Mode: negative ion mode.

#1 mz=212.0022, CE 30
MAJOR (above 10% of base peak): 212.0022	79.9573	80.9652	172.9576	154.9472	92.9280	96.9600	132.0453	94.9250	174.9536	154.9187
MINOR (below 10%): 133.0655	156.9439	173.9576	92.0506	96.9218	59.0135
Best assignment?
Likely Indoxyl sulfate, O=S(=O)(O)Oc1c[nH]c2ccccc12 (C8H7NO4S, [M-H]-). Likely class: Organic sulfuric acids and derivatives. (p = 0.81). Elutes at 0.7 min.
Peaks: 80.9652: HO3S-; 92.0506: C6H6N-; 96.9600: HO4S- hydrogen sulfate; 132.0453: C8H6NO- (piece *Oc1c[nH]c2ccccc12); 212.0022: precursor
Chance of each structure for C8H7NO4S [M-H]-: Indoxyl sulfate, O=S(=O)(O)Oc1c[nH]c2ccccc12 (81%); other (19%)

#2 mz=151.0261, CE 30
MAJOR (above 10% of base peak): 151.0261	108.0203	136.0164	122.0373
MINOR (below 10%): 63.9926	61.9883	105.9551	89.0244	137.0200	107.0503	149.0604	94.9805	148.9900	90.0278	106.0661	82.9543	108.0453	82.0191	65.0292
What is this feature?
The ion is C5H3N4O2-. Elutes at 0.9 min.

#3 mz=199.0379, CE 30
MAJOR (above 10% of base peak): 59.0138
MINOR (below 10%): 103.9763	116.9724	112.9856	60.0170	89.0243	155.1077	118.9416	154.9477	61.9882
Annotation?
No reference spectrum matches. Candidate ion formulas, none certain: C5H12O6P- (score 0.27, explains 34%); C6H12ClO5- (score 0.14, explains 45%). By mass alone: 59.0138 C2H3O2-. The spectrum may be mixed. Elutes at 1.0 min.

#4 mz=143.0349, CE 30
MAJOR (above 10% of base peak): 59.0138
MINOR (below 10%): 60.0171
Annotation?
Likely formula C6H8O4 ([M-H]-, ion C6H7O4-). (p = 0.75) The spectrum may be mixed. Elutes at 1.0 min.
Peaks: 59.0138: C2H3O2- loss of C4H4O2
Chance of each structure for C6H8O4 [M-H]-: 2-(acetyloxymethyl)prop-2-enoic acid, C=C(COC(C)=O)C(=O)O (14%); 2,3-dihydroxypent-4-ynyl formate, C#CC(O)C(O)COC=O (4%); other (82%)

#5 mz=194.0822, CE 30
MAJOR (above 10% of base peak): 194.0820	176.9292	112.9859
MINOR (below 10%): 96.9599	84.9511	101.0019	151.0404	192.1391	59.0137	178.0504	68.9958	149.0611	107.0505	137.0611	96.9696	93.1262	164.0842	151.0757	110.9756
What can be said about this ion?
Likely formula C10H13NO3 ([M-H]-, ion C10H12NO3-). Elutes at 1.5 min.

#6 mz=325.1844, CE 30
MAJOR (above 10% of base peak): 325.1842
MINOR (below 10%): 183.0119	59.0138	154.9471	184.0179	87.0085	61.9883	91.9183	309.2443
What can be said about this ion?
Likely formula C18H30O3S ([M-H]-, ion C18H29O3S-). Likely class: Benzene and substituted derivatives. (p = 0.70). Elutes at 9.5 min.
Peaks: 59.0138: C2H3O2-; 87.0085: C3H3O3-; 183.0119: C8H7O3S-; 325.1842: precursor
Chance of each structure for C18H30O3S [M-H]-: 4-dodecan-3-ylbenzenesulfonic acid, CCCCCCCCCC(CC)c1ccc(S(=O)(=O)O)cc1 (12%); Dodecylbenzenesulfonic acid, CCCCCCCCCCCCc1ccc(S(=O)(=O)O)cc1 (7%); 4-dodecan-2-ylbenzenesulfonic acid, CCCCCCCCCCC(C)c1ccc(S(=O)(=O)O)cc1 (7%); 4-dodecan-6-ylbenzenesulfonic acid, CCCCCCC(CCCCC)c1ccc(S(=O)(=O)O)cc1 (6%); 4-dodecan-5-ylbenzenesulfonic acid, CCCCCCCC(CCCC)c1ccc(S(=O)(=O)O)cc1 (5%); other (63%)

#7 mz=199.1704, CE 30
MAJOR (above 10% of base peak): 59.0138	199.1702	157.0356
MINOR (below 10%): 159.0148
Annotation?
Likely formula C12H24O2 ([M-H]-, ion C12H23O2-). (p = 0.71). Elutes at 9.8 min.
Peaks: 59.0138: C2H3O2-; 199.1702: precursor

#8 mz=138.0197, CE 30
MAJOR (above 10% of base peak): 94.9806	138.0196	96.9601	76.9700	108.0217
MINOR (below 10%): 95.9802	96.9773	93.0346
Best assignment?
The ion is C6H4NO3-. Some main peaks are unassigned, so the spectrum may be mixed. Elutes at 11.2 min.

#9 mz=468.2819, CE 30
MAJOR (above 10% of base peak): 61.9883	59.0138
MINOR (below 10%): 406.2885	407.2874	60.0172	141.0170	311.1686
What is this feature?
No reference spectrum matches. Candidate ion formulas, none certain: C21H42NO10- (score 0.81, explains 64%). By mass alone: 59.0138 C2H3O2-. Elutes at 11.5 min.

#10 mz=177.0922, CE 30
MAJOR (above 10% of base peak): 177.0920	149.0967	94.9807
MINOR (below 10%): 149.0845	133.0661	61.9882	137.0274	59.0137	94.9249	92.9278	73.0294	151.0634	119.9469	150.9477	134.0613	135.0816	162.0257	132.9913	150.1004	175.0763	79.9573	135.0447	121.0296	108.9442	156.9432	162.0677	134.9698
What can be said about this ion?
Likely formula C11H14O2 ([M-H]-, ion C11H13O2-). (p = 0.87). Elutes at 11.6 min.
Peaks: 59.0137: C2H3O2-; 73.0294: C3H5O2-; 133.0661: C9H9O- loss of C2H4O; 135.0816: C9H11O- loss of C2H2O; 149.0967: C10H13O- loss of CO; 177.0920: precursor

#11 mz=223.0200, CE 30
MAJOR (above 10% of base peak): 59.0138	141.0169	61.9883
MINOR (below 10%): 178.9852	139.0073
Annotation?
Likely salt cluster ion: C6H9O6Na2-. (p = 0.97). Elutes at 12.4 min.

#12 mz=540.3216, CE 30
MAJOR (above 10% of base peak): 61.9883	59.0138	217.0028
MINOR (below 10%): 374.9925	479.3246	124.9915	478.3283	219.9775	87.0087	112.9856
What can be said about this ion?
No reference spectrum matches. Candidate ion formulas, none certain: C25H50NO9S- (score 0.42, explains 72%). By mass alone: 59.0138 C2H3O2-. Elutes at 12.7 min.

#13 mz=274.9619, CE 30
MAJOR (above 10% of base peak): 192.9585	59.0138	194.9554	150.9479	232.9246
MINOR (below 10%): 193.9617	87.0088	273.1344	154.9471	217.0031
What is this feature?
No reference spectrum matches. Formula: undetermined. By mass alone: 59.0138 C2H3O2-. Elutes at 13.2 min.

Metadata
Organism: Homo sapiens
Instrument: Thermo Q Exactive Orbitrap
Preparation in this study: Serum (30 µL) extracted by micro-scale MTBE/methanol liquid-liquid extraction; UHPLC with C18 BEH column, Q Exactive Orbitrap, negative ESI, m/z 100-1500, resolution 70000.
Material: blood serum
Clinical group: healthy control
Sample: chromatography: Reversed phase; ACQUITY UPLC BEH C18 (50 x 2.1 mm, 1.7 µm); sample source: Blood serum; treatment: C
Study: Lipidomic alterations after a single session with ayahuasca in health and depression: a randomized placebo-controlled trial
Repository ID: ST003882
